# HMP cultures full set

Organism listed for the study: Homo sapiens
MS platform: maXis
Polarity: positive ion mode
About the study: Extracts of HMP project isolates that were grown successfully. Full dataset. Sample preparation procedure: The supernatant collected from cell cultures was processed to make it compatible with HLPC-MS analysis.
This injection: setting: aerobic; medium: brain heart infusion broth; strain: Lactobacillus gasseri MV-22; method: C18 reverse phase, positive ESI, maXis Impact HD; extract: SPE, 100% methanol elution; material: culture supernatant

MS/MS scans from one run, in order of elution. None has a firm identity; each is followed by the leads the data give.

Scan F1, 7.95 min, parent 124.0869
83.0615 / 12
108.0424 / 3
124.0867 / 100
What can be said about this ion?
Composition C6H10N3+; not identified further. A better scan would help confirm this.

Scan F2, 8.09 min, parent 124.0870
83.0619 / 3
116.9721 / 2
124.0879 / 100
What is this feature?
Composition C6H10N3+; not identified further. A better scan would help confirm this.

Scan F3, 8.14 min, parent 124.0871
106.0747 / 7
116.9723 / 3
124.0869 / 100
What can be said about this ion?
Composition C6H10N3+; not identified further. A better scan would help confirm this.

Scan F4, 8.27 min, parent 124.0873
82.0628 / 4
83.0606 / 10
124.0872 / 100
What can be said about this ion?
Ion formula probably C6H10N3+. A better scan would help confirm this.
Assigned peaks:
124.0872 precursor
83.0606 C4H7N2+

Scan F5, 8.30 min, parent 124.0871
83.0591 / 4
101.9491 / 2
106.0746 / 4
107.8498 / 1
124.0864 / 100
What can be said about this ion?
Ion formula probably C6H10N3+.

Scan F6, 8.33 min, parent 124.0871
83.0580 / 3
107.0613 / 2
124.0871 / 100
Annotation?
Composition C6H10N3+; not identified further. A better scan would help confirm this.

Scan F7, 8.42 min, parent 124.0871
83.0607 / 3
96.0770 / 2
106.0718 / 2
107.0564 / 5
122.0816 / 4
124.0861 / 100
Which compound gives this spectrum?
Composition C6H10N3+; not identified further.

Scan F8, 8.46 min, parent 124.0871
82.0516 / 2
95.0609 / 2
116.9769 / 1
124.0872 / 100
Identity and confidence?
C6H10N3+; most likely C6H9N3 as [M+H]+. No structure assigned.
Assigned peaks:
124.0872 precursor
95.0609 C5H7N2+
Ranked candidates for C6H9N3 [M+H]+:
N-(3H-pyridazin-2-ylmethyl)methanimine, C=NCN1CC=CC=N1 (0.09)
5-(aziridin-2-yl)-1-methylpyrazole, Cn1nccc1C1CN1 (0.04)
1,2,3,5-tetrahydroimidazo[1,5-a]pyrazine, C1=NC=C2CNCN2C1 (0.04)
other (0.83)

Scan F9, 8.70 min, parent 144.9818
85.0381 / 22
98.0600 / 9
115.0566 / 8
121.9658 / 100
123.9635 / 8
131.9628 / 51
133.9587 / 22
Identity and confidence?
Reads as inorganic or metal-containing ion.

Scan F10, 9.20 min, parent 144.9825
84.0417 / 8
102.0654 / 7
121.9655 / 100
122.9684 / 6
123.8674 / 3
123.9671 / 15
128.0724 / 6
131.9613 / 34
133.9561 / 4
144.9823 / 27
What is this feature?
Reads as inorganic or metal-containing ion.

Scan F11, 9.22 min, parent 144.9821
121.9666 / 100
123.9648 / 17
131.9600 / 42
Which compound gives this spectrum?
Reads as inorganic or metal-containing ion.

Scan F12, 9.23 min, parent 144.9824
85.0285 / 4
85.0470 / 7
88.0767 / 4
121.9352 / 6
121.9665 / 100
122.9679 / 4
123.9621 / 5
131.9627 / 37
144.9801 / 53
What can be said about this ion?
Reads as inorganic or metal-containing ion.

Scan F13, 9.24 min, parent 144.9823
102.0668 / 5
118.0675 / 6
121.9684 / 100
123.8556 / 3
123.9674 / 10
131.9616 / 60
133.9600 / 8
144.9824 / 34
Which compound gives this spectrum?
Reads as inorganic or metal-containing ion.

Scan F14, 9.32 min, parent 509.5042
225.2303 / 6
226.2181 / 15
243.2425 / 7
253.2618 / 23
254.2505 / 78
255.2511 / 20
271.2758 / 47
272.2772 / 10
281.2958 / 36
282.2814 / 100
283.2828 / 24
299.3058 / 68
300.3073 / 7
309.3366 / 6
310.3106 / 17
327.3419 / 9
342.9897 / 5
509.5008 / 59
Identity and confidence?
Composition C32H65N2O2+; not identified further. A better scan would help confirm this.

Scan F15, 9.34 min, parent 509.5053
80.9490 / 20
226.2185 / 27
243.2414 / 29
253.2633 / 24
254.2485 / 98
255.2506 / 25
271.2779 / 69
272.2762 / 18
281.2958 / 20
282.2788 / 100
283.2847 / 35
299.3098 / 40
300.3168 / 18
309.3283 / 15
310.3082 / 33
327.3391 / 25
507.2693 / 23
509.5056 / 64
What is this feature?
Likely N-[2-(tetradecanoylamino)ethyl]hexadecanamide, CCCCCCCCCCCCCCCC(=O)NCCNC(=O)CCCCCCCCCCCCC or a close isomer (C32H64N2O2, [M+H]+). A better scan would help confirm this.
Assigned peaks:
509.5056 precursor
310.3082 C20H40NO+
282.2788 C18H36NO+
281.2958 C18H37N2+
254.2485 C16H32NO+
253.2633 C16H33N2+
243.2414 C14H31N2O+
Ranked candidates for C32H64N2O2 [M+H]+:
N-[2-(tetradecanoylamino)ethyl]hexadecanamide, CCCCCCCCCCCCCCCC(=O)NCCNC(=O)CCCCCCCCCCCCC (0.73)
other (0.27)

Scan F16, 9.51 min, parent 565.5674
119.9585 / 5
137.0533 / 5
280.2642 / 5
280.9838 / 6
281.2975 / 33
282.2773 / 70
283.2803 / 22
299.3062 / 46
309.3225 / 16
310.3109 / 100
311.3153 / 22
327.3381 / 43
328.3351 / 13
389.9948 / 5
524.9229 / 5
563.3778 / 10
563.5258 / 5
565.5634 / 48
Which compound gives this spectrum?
Likely N-[2-(hexadecanoylamino)ethyl]octadecanamide, CCCCCCCCCCCCCCCCCC(=O)NCCNC(=O)CCCCCCCCCCCCCCC or a close isomer (C36H72N2O2, [M+H]+).
Assigned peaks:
565.5634 precursor
327.3381 C20H43N2O+
310.3109 C20H40NO+
299.3062 C18H39N2O+
282.2773 C18H36NO+
280.2642 C18H34NO+
Ranked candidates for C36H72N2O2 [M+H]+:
N-[2-(hexadecanoylamino)ethyl]octadecanamide, CCCCCCCCCCCCCCCCCC(=O)NCCNC(=O)CCCCCCCCCCCCCCC (0.71)
other (0.29)

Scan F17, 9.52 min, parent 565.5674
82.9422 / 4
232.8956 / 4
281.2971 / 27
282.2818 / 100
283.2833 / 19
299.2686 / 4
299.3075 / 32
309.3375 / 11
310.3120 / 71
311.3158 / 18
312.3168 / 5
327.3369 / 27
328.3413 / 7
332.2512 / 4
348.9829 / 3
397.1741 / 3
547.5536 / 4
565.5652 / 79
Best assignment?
Composition C36H73N2O2+; not identified further. A better scan would help confirm this.

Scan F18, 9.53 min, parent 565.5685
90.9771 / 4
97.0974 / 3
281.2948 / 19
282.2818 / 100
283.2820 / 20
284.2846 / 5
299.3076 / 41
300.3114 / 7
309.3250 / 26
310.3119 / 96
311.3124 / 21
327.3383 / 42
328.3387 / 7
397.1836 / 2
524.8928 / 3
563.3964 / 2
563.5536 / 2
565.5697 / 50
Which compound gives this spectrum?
Composition C36H73N2O2+; not identified further. A better scan would help confirm this.
Assigned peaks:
565.5697 precursor
327.3383 C20H43N2O+
310.3119 C20H40NO+
309.3250 C20H41N2+
281.2948 C18H37N2+

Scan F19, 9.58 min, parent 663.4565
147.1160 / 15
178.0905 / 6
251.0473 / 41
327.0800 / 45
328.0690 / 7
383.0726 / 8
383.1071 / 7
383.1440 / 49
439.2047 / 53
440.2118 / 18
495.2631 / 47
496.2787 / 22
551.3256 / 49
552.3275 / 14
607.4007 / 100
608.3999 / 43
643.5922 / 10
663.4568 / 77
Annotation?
Ion formula probably C42H64O4P+.
Assigned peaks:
663.4568 precursor
608.3999 C38H57O4P+•
551.3256 C34H48O4P+
495.2631 C30H40O4P+
440.2118 C26H33O4P+•
439.2047 C26H32O4P+
147.1160 C11H15+

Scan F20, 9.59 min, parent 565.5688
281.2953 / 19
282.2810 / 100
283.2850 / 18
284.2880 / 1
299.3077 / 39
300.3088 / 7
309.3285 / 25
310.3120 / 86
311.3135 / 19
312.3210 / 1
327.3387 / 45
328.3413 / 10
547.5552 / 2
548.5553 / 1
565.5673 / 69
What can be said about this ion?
Composition C36H73N2O2+; not identified further. A better scan would help confirm this.

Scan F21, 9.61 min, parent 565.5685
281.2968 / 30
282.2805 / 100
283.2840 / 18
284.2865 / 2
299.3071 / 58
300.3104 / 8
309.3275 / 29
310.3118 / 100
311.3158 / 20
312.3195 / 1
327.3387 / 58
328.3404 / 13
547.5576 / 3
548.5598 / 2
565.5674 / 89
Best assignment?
Likely N-[2-(hexadecanoylamino)ethyl]octadecanamide, CCCCCCCCCCCCCCCCCC(=O)NCCNC(=O)CCCCCCCCCCCCCCC or a close isomer (C36H72N2O2, [M+H]+).
Assigned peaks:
565.5674 precursor
310.3118 C20H40NO+
309.3275 C20H41N2+
299.3071 C18H39N2O+
282.2805 C18H36NO+
Ranked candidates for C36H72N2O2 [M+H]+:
N-[2-(hexadecanoylamino)ethyl]octadecanamide, CCCCCCCCCCCCCCCCCC(=O)NCCNC(=O)CCCCCCCCCCCCCCC (0.73)
other (0.27)

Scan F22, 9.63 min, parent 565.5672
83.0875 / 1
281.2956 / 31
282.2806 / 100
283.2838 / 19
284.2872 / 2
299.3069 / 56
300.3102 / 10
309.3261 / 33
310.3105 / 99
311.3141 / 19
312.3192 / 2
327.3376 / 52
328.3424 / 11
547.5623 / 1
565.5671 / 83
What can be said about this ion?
Composition C36H73N2O2+; not identified further. Likely class: Fatty Acyls.
Assigned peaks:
565.5671 precursor
327.3376 C20H43N2O+
310.3105 C20H40NO+
309.3261 C20H41N2+
299.3069 C18H39N2O+
281.2956 C18H37N2+

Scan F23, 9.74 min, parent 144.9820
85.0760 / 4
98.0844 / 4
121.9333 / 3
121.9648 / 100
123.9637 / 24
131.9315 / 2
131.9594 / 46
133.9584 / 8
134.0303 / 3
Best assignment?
Reads as inorganic or metal-containing ion.

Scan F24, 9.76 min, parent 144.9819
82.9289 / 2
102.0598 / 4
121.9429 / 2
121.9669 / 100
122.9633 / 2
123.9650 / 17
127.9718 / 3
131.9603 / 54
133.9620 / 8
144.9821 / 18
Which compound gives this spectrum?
Reads as inorganic or metal-containing ion.

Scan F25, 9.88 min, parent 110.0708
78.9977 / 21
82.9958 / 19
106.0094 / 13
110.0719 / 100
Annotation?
Ion formula probably C5H8N3+.
